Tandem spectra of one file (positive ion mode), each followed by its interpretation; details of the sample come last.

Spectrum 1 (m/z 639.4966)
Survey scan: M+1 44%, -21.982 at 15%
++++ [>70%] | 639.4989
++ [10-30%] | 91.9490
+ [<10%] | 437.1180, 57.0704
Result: Ion formula probably C41H67O5+. Observed at 11.6 min. Energy setting: 27.5.

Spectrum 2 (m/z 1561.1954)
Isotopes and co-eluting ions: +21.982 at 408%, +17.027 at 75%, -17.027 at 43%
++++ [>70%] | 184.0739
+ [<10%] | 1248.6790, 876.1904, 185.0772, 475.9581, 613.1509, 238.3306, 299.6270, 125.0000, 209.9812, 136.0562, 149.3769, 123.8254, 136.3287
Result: Ion formula probably C86H168N3O16P2+. Observed at 11.2 min. Energy setting: 27.5.
Assigned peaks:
  184.0739: C5H15NO4P+

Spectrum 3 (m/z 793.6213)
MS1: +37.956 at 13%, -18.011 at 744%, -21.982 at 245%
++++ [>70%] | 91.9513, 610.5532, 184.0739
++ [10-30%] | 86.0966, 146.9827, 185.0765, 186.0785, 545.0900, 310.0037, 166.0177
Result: Composition C44H87N2NaO6P+; not identified further. This ion alone may not settle the call. Estimated probability 0.98. Observed at 12.0 min. Energy setting: 27.5.
Assigned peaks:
  86.0966: C5H12N+
  146.9827: C2H5NaO4P+

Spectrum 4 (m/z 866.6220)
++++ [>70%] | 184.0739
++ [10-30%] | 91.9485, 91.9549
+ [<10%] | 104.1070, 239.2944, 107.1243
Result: Ion formula probably C49H89NO9P+. Observed at 9.1 min. Energy setting: 27.5.
Assigned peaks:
  104.1070: C5H14NO+
  184.0739: C5H15NO4P+

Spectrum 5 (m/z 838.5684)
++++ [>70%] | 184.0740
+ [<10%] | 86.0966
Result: Ion formula probably C45H86KNO8P+. The spectrum may be mixed. Observed at 12.4 min. Energy setting: 27.5.
Assigned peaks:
  86.0966: C5H12N+

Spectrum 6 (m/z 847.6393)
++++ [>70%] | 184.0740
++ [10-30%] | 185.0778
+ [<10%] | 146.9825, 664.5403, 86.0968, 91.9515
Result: Likely the lipid PC O-42:7 (C50H88NO7P, [M+H]+). What was isolated is the M+1 isotope of that ion. Estimated probability 0.84. Observed at 11.7 min. Energy setting: 27.5.

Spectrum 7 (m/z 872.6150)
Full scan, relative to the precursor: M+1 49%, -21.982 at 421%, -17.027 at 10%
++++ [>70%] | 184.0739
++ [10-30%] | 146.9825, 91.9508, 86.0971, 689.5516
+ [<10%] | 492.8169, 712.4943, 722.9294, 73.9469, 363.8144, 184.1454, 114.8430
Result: Ion formula probably C49H88NNaO8P+. Estimated probability 0.78. Observed at 12.2 min. Energy setting: 27.5.
Assigned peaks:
  86.0971: C5H12N+
  146.9825: C2H5NaO4P+

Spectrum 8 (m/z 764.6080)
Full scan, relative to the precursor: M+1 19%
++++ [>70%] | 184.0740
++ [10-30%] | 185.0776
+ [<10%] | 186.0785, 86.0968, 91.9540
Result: Likely the lipid PC 34:0 (C42H84NO8P, [M+H]+). What was isolated is the M+2 isotope of that ion. Estimated probability 0.85. Observed at 12.6 min. Energy setting: 27.5.

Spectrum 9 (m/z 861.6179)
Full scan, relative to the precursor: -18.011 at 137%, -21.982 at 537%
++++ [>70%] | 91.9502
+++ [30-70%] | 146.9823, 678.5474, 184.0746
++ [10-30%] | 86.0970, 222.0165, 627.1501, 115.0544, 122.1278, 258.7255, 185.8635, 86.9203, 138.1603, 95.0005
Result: Low-mass fragments fit 115.0544 C9H7+, 86.0970 C5H12N+. Formula: undetermined. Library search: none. Observed at 12.0 min. Energy setting: 27.5.

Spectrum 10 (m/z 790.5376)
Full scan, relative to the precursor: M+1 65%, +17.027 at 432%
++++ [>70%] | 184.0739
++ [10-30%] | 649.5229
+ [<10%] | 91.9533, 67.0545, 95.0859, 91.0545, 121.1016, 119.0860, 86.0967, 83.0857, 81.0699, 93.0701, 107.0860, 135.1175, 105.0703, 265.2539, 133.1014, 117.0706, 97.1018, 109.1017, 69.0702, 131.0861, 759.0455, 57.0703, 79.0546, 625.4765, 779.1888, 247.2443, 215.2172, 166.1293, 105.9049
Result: Composition C45H77NO8P+; not identified further. A better scan would help confirm this. Estimated probability 0.98. Observed at 9.0 min. Energy setting: 27.5.
Assigned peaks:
  67.0545: C5H7+
  81.0699: C6H9+
  83.0857: C6H11+
  86.0967: C5H12N+
  91.0545: C7H7+
  93.0701: C7H9+
  95.0859: C7H11+
  105.0703: C8H9+
  107.0860: C8H11+
  117.0706: C9H9+
  119.0860: C9H11+
  121.1016: C9H13+
  133.1014: C10H13+
  135.1175: C10H15+
  184.0739: C5H15NO4P+
  265.2539: C18H33O+
  649.5229: C43H69O4+

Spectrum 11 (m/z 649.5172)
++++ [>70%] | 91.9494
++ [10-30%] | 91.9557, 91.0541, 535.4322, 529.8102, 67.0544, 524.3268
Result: Ion formula probably C43H69O4+. Some main peaks are unassigned, so the spectrum may be mixed. Observed at 9.0 min. Energy setting: 27.5.

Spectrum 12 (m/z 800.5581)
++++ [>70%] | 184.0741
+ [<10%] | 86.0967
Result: Ion formula probably C45H80NNaO7P+. This ion alone may not settle the call. Estimated probability 0.89. The spectrum may be mixed. Observed at 12.3 min. Energy setting: 27.5.
Assigned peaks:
  86.0967: C5H12N+

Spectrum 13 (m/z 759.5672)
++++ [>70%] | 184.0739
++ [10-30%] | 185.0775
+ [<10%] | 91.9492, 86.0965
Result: Likely the lipid PC 34:2 (C42H80NO8P, [M+H]+). What was isolated is the M+1 isotope of that ion. Estimated probability 0.81. Observed at 11.1 min. Energy setting: 27.5.

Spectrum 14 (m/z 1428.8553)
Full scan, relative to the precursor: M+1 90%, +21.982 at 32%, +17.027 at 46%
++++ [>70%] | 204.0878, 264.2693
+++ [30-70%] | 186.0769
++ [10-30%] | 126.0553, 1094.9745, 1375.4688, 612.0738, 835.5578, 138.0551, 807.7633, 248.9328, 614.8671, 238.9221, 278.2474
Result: Ion formula probably C69H126N3O27+. Estimated probability 0.51. Observed at 10.6 min. Energy setting: 27.5.
Chance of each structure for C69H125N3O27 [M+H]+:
  GM2 t18:0/20:1, CCCCCCCCC=CCCCCCCCCCC(=O)NC(COC1OC(CO)C(OC2OC(CO)C(OC3OC(CO)C(O)C(O)C3NC(C)=O)C(OC3(C(=O)O)CC(O)C(NC(C)=O)C(C(O)C(O)CO)O3)C2O)C(O)C1O)C(O)C(O)CCCCCCCCCCCCCC (13%)
  CCCCCCCCCCCCCC=CC(O)C(COC1OC(CO)C(OC2OC(CO)C(OC3OC(CO)C(O)C(O)C3NC(C)=O)C(OC3(C(=O)O)CC(O)C(NC(=O)CO)C(C(O)C(O)CO)O3)C2O)C(O)C1O)NC(=O)CCCCCCCCCCCCCCCCCCC (7%)
  other (80%)
Assigned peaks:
  126.0553: C6H8NO2+
  138.0551: C7H8NO2+
  186.0769: C8H12NO4+
  204.0878: C8H14NO5+
  264.2693: C18H34N+
  278.2474: C18H32NO+

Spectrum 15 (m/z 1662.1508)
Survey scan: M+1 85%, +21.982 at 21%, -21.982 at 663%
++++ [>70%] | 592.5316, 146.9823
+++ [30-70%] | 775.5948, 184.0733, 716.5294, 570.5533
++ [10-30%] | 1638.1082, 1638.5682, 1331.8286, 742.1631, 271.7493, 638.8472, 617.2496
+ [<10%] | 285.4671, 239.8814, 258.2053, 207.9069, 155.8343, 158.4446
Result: Ion formula probably C94H164N2NaO16P2+. This ion alone may not settle the call. Some main peaks are unassigned, so the spectrum may be mixed. Observed at 9.7 min. Energy setting: 27.5.

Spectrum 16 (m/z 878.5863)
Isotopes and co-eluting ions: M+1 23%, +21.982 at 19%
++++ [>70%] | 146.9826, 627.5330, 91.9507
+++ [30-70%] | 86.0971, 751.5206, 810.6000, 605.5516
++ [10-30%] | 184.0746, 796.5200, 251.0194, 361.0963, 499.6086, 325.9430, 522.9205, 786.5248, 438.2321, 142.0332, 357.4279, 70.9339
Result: Ion formula probably C47H86NNaO10P+. This ion alone may not settle the call. Estimated probability 0.58. Observed at 12.5 min. Energy setting: 27.5.
Assigned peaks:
  86.0971: C5H12N+
  146.9826: C2H5NaO4P+
  251.0194: C11H7O7+

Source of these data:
Organism: Mus musculus
Acquired on: Thermo Q Exactive Orbitrap
Material: blood plasma
Treatment: dimethyl fumarate
Medium: control diet
This injection: sample source: Plasma
Data set: Diet modulates the protective effects of dimethyl fumarate mediated by the immunometabolic neutrophil receptor HCA2 - Lipidomics
Accession: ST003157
